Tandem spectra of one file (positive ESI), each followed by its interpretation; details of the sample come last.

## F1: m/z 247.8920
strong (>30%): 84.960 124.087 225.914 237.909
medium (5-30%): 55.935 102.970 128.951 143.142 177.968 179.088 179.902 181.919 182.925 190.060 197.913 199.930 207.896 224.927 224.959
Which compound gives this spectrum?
Reads as inorganic or metal-containing ion. Observed at 13.1 min.

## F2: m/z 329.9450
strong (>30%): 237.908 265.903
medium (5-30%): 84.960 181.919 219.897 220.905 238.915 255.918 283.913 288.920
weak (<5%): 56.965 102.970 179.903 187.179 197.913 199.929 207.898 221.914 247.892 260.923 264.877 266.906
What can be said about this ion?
Reads as inorganic or metal-containing ion. Observed at 13.1 min.

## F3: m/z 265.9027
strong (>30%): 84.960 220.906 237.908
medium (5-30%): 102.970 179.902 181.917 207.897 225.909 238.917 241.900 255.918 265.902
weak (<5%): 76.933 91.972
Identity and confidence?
Reads as inorganic or metal-containing ion. Observed at 13.1 min.

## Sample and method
Source: Homo sapiens
Mass spectrometer: Q Exactive
Preparation in this study: 80% ethanol extraction of NIST SRM 1950 serum; UHPLC on Phenomenex Luna 1.6 um C18 Polar column coupled to Q Exactive Orbitrap.
Study design: NIST SRM 1950 human serum was extracted and serially diluted to benchmark feature-based molecular networking. Dilution factors were run in triplicate with control samples, blanks, QCs and washes.
Run details: method: C18 Polar column, Q Exactive, LC-MS/MS; dose: dilution factor 0.5; extract: 80% ethanol; material: serum (NIST SRM 1950)
Title: NIST 1950 Serum SRM serial dilution analyzed with Feature Based Molecular Networking
